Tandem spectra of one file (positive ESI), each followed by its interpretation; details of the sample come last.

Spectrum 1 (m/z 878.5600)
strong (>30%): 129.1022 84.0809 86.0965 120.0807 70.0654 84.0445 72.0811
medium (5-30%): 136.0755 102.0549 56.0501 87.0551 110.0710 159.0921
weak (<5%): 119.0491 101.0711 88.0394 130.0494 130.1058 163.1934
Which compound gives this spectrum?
Low-mass fragments fit 159.0921 C10H11N2+, 136.0755 C8H10NO+, 129.1022 C6H13N2O+, 120.0807 C8H10N+, 110.0710 C5H8N3+, 102.0549 C4H8NO2+, 87.0551 C3H7N2O+, 86.0965 C5H12N+, 84.0809 C5H10N+, 84.0445 C4H6NO+, 72.0811 C4H10N+, 70.0654 C4H8N+, 56.0501 C3H6N+. Formula: undetermined. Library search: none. Retention 4.7 min.

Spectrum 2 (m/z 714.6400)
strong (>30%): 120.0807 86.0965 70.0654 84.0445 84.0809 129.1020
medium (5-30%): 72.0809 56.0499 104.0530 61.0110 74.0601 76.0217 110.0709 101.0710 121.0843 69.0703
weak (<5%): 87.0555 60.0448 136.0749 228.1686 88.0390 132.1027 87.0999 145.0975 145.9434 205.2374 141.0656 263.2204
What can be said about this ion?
Low-mass fragments fit 129.1020 C6H13N2O+, 120.0807 C8H10N+, 110.0709 C5H8N3+, 101.0710 C4H9N2O+, 86.0965 C5H12N+, 84.0809 C5H10N+, 84.0445 C4H6NO+, 74.0601 C3H8NO+, 72.0809 C4H10N+, 70.0654 C4H8N+, 69.0703 C5H9+, 56.0499 C3H6N+. Formula: undetermined. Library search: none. Retention 4.0 min.

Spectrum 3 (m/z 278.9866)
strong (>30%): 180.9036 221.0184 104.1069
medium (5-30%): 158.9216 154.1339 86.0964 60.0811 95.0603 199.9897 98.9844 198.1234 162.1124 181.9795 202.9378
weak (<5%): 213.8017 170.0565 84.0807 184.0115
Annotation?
The ion is C6H12KN2O4S2+. This ion alone may not settle the call. Retention 0.3 min.

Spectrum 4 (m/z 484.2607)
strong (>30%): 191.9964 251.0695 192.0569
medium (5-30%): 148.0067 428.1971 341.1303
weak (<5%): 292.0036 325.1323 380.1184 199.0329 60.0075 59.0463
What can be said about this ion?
Neutral losses: C4H8 to 428.1971. Ranked ion formulas (unconfirmed): C28H39NO4P+ (score 0.63, explains 79%). The first would be C28H38NO4P as [M+H]+. Assuming C28H39NO4P+: fragment formulas: 428.1971 C24H31NO4P+, 341.1303 C20H22O3P+. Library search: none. Retention 4.2 min.

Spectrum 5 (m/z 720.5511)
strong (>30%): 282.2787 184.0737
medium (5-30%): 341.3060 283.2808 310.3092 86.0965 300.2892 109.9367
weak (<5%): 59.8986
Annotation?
Likely formula C39H78NO8P ([M+H]+, ion C39H79NO8P+). Class: Glycerophospholipids. Confidence 0.79. Retention 8.9 min.
Ranked candidates for C39H78NO8P [M+H]+: CCCCCCCCCCCCCCCCCC(=O)OCC(O)COP(=O)(O)OCCNC(=O)CCCCCCCCCCCCCCC 14%; something else 86%
Fragment ions: 341.3060 = C21H41O3+; 310.3092 = C20H40NO+; 300.2892 = C18H38NO2+; 282.2787 = C18H36NO+; 184.0737 = C5H15NO4P+; 86.0965 = C5H12N+

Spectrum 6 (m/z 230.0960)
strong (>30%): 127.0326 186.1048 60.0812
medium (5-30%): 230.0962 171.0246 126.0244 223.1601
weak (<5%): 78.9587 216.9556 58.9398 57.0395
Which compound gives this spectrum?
The ion is C9H16N3O2S+. This scan alone may not settle the call. Confidence 0.90. Retention 2.5 min.
Fragment ions: 230.0962 = precursor; 127.0326 = C5H7N2S+; 60.0812 = C3H10N+

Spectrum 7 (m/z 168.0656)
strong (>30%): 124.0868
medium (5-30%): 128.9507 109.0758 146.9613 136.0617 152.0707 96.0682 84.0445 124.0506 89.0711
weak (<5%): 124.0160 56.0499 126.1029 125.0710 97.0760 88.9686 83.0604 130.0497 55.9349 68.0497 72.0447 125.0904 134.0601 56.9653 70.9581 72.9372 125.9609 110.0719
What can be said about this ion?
Ion formula probably C8H10NO3+. Much of the strong signal is not assigned to this ion. Retention 0.3 min.

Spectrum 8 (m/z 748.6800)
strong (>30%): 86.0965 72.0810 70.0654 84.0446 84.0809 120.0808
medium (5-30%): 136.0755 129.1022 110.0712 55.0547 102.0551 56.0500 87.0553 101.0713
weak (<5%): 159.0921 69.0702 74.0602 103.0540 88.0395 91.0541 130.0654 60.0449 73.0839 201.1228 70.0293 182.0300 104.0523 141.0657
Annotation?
Low-mass fragments fit 136.0755 C8H10NO+, 129.1022 C6H13N2O+, 120.0808 C8H10N+, 110.0712 C5H8N3+, 102.0551 C4H8NO2+, 101.0713 C4H9N2O+, 87.0553 C3H7N2O+, 86.0965 C5H12N+, 84.0809 C5H10N+, 84.0446 C4H6NO+, 72.0810 C4H10N+, 70.0654 C4H8N+, 56.0500 C3H6N+, 55.0547 C4H7+. Formula: undetermined. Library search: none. Retention 4.6 min.

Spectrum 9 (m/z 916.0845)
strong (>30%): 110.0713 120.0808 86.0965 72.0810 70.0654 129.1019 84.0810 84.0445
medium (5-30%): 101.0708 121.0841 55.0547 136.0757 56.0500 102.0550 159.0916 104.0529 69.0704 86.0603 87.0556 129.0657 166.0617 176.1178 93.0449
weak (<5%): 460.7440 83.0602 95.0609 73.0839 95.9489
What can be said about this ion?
Low-mass fragments fit 159.0916 C10H11N2+, 136.0757 C8H10NO+, 129.1019 C6H13N2O+, 129.0657 C5H9N2O2+, 120.0808 C8H10N+, 110.0713 C5H8N3+, 102.0550 C4H8NO2+, 101.0708 C4H9N2O+, 93.0449 C5H5N2+, 87.0556 C3H7N2O+, 86.0965 C5H12N+, 86.0603 C4H8NO+, 84.0810 C5H10N+, 84.0445 C4H6NO+, 72.0810 C4H10N+, 70.0654 C4H8N+, 69.0704 C5H9+, 56.0500 C3H6N+, 55.0547 C4H7+. Formula: undetermined. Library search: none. Retention 4.4 min.

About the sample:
Organism or sample type: Mus musculus
Instrument: Q Exactive
Extract: methanol-water (1:1)
Method: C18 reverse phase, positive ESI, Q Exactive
Material: kidney
Sex: female
Study: ABX 3D Mouse Plates 17-21
Repository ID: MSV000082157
